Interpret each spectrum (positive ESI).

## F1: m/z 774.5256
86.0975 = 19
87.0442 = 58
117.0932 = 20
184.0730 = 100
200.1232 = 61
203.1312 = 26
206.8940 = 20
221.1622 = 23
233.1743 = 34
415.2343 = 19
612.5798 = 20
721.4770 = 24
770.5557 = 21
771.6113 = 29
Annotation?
A weak lead: PS 35:2, C41H76NO10P, [M+H]+. Estimated probability 0.52. RT 10.5 min.
Peak assignments: 86.0975 C5H12N+; 87.0442 C4H7O2+; 184.0730 C5H15NO4P+; 233.1743 C12H25O4+; 721.4770 C41H70O8P+ (2 H2O + NH3 lost)

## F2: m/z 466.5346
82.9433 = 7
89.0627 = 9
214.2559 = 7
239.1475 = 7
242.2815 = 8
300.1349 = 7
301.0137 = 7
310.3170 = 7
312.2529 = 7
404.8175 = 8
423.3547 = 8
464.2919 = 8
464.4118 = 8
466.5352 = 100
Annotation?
Best ion formula, uncertain: C32H68N+. RT 11.1 min.

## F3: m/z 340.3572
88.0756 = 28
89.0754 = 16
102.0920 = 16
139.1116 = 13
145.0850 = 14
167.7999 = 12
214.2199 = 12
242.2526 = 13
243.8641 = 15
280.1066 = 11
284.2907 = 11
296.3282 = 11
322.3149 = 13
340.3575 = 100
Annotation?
Best ion formula, uncertain: C22H46NO+. A better scan would help confirm this. RT 10.7 min.

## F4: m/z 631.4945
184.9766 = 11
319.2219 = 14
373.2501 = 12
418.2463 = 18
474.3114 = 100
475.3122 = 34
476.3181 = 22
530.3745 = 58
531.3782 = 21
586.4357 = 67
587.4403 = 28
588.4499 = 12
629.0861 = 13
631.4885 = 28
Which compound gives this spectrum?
Best ion formula, uncertain: C39H67O6+. The call may need more than this one scan. Much of the strong signal is not assigned to this ion. RT 11.7 min.

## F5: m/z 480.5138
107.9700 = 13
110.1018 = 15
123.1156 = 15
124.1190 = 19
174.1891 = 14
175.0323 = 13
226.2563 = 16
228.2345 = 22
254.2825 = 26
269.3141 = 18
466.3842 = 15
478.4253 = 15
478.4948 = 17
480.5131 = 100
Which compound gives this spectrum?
Best ion formula, uncertain: C32H66NO+. RT 11.2 min.

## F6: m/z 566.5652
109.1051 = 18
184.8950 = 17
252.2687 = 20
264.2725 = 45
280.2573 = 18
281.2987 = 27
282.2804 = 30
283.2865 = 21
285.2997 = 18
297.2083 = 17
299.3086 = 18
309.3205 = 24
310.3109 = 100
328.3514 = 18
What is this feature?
Unassigned. RT 11.5 min.

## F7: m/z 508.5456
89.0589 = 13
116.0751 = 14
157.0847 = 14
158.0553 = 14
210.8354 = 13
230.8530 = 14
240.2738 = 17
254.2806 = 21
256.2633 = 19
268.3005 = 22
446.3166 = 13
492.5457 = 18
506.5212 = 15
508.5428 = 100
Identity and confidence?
Best ion formula, uncertain: C34H70NO+. Much of the strong signal is not assigned to this ion. RT 11.0 min.

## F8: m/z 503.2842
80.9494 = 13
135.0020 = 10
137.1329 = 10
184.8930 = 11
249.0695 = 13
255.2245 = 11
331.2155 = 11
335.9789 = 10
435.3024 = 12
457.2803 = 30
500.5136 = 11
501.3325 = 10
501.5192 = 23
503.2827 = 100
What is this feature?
Mass differences fit CH2O2 to 457.2803. Fragments with one fitting formula: 137.1329 C10H17+. RT 11.2 min.

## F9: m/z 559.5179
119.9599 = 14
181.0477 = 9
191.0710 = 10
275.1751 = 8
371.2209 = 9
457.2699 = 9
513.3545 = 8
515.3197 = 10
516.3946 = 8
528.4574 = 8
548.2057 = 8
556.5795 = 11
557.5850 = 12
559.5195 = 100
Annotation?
Best ion formula, uncertain: C34H68N2NaO2+. This ion alone may not settle the call. RT 11.0 min.

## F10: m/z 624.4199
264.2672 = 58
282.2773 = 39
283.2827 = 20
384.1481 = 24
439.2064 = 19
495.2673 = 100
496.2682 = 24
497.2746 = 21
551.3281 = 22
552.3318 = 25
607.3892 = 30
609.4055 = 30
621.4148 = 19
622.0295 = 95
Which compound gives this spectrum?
No confident match or formula. RT 11.5 min.

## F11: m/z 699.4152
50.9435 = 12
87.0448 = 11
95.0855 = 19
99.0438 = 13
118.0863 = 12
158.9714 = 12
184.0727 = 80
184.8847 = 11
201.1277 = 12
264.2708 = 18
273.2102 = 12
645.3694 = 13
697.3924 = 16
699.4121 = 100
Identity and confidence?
Fragments with one fitting formula: 118.0863 C5H12NO2+, 95.0855 C7H11+, 87.0448 C4H7O2+. RT 11.1 min.

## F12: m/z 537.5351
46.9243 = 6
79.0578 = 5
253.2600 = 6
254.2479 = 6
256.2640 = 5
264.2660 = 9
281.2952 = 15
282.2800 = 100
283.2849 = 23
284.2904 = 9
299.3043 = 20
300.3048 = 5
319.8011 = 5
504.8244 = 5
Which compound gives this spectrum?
Best ion formula, uncertain: C34H69N2O2+. Estimated probability 0.58. RT 10.9 min.
Peak assignments: 254.2479 C16H32NO+; 256.2640 C16H34NO+; 281.2952 C18H37N2+; 282.2800 C18H36NO+; 299.3043 C18H39N2O+
Possible structures for C34H68N2O2 [M+H]+ (probability): N-[2-(hexadecanoylamino)ethyl]hexadecanamide, CCCCCCCCCCCCCCCC(=O)NCCNC(=O)CCCCCCCCCCCCCCC (0.38); not listed (0.62)

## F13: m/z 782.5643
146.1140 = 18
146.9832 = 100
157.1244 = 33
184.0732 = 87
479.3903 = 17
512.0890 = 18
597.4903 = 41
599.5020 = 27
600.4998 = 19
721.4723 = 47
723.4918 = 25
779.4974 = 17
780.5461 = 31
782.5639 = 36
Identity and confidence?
A weak lead: PC 34:1, C42H82NO8P, [M+Na]+. The call may need more than this one scan. Estimated probability 0.52. RT 11.4 min.
Peak assignments: 600.4998 C36H67NNaO4+ (C6H15O4P lost); 723.4918 C39H73NaO8P+ (C3H9N lost); 782.5639 C42H82NNaO8P+ (precursor)

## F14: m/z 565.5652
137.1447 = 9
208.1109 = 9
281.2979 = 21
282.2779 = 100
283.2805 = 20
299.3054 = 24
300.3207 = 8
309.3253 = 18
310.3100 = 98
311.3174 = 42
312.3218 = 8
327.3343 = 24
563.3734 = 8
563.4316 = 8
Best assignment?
Likely N-[2-(hexadecanoylamino)ethyl]octadecanamide, CCCCCCCCCCCCCCCCCC(=O)NCCNC(=O)CCCCCCCCCCCCCCC or a close isomer (C36H72N2O2, [M+H]+). Likely class: Fatty Acyls. Estimated probability 0.74. RT 10.8 min.
Peak assignments: 282.2779 C18H36NO+; 299.3054 C18H39N2O+; 309.3253 C20H41N2+; 310.3100 C20H40NO+; 327.3343 C20H43N2O+
Possible structures for C36H72N2O2 [M+H]+ (probability): N-[2-(hexadecanoylamino)ethyl]octadecanamide, CCCCCCCCCCCCCCCCCC(=O)NCCNC(=O)CCCCCCCCCCCCCCC (0.74); not listed (0.26)

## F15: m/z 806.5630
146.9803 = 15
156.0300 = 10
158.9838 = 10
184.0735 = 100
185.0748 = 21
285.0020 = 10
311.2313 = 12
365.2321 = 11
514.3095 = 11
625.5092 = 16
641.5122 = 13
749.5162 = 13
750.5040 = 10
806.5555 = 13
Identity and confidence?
Best ion formula, uncertain: C46H81NO8P+. A better scan would help confirm this. Estimated probability 0.73. RT 11.2 min.
Peak assignments: 156.0300 C6H6NO4+; 158.9838 C5H4O4P+; 184.0735 C5H15NO4P+; 365.2321 C21H33O5+; 749.5162 C43H74O8P+ (C3H7N lost); 750.5040 C42H73NO8P+ (C4H8 lost)

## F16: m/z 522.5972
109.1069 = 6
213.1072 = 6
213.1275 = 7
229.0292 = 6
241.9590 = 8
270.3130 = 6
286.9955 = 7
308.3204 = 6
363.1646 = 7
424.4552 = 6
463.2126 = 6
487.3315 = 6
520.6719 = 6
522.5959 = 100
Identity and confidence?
Best ion formula, uncertain: C36H76N+. RT 11.3 min.

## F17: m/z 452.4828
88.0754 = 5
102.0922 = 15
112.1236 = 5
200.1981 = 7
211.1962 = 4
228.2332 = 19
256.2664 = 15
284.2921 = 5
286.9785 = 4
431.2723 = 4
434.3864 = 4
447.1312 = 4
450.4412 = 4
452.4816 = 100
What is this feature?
Best ion formula, uncertain: C30H62NO+. RT 10.8 min.

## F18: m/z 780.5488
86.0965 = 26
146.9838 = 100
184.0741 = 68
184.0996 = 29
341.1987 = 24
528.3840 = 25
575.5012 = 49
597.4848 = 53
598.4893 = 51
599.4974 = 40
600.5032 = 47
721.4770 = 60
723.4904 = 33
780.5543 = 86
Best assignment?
Likely formula C42H80NO8P ([M+Na]+, ion C42H80NNaO8P+). Estimated probability 0.74. RT 10.9 min.
Peak assignments: 86.0965 C5H12N+; 146.9838 C4H4O4P+; 598.4893 C33H70NNaO4P+ (C9H10O4 lost); 721.4770 C39H71NaO8P+ (C3H9N lost); 723.4904 C39H73NaO8P+ (C3H7N lost); 780.5543 C42H80NNaO8P+ (precursor)

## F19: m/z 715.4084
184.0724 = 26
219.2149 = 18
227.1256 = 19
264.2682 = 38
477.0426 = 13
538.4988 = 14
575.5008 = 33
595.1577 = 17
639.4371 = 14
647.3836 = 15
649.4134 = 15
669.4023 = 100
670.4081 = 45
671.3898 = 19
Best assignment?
Mass differences fit CH2O2 to 669.4023. RT 11.0 min.

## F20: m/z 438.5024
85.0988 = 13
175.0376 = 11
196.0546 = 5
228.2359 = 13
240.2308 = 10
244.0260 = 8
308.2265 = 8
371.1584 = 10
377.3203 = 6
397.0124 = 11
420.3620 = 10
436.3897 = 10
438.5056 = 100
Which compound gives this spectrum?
Best ion formula, uncertain: C30H64N+. A better scan would help confirm this. RT 11.1 min.

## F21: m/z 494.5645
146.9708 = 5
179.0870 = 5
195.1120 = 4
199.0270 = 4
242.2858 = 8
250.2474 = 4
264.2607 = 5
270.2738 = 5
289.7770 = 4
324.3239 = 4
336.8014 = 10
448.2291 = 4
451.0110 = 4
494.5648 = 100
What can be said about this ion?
Best ion formula, uncertain: C34H72N+. A better scan would help confirm this. RT 11.3 min.

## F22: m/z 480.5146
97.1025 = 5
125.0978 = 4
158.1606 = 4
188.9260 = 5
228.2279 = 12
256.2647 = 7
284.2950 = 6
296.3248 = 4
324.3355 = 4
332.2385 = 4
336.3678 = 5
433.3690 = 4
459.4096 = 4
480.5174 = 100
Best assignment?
Best ion formula, uncertain: C32H66NO+. RT 10.5 min.

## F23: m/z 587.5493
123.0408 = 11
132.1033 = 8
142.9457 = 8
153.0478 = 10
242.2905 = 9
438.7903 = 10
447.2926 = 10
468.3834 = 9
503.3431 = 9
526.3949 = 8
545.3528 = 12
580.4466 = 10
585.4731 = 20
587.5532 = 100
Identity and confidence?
Ion formula C36H72N2NaO2+; adduct and structure open. This ion alone may not settle the call. RT 10.7 min.

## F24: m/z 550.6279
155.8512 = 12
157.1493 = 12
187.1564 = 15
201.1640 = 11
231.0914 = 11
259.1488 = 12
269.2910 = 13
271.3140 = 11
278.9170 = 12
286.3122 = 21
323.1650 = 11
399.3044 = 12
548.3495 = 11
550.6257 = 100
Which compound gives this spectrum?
Best ion formula, uncertain: C38H80N+. Much of the strong signal is not assigned to this ion. RT 11.6 min.

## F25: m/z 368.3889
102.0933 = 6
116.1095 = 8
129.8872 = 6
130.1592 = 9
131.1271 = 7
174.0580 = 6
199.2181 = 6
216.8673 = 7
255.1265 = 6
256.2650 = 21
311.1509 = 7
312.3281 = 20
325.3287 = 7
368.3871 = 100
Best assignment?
Best ion formula, uncertain: C24H50NO+. RT 11.0 min.

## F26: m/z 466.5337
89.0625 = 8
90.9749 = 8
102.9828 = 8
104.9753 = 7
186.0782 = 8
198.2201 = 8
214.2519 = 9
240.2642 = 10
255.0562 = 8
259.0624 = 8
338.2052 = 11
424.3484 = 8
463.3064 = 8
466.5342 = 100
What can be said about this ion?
Best ion formula, uncertain: C32H68N+. RT 11.6 min.

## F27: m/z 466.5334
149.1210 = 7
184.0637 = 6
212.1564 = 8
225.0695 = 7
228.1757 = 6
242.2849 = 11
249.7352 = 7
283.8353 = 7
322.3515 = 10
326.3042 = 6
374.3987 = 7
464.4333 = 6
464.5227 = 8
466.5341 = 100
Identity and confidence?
Best ion formula, uncertain: C32H68N+. RT 10.6 min.

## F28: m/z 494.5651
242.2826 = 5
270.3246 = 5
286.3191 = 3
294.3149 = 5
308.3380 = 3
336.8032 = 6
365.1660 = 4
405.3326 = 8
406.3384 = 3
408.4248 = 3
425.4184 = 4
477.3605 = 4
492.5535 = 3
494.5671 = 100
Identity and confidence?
Best ion formula, uncertain: C34H72N+. RT 10.8 min.

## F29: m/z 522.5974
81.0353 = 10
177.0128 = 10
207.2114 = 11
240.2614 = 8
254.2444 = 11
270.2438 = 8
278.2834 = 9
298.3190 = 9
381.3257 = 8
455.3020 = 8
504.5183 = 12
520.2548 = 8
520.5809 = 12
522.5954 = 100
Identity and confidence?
Best ion formula, uncertain: C36H76N+. RT 10.8 min.

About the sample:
Source given for the study: Homo sapiens
Instrument: maXis
Preparation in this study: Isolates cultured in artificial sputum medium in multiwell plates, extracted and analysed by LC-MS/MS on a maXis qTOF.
Run details: material: culture; medium: artificial sputum medium
Project: CF Strains ASM Media
Tags: Cystic Fibrosis, isolates, pathogen
Accession: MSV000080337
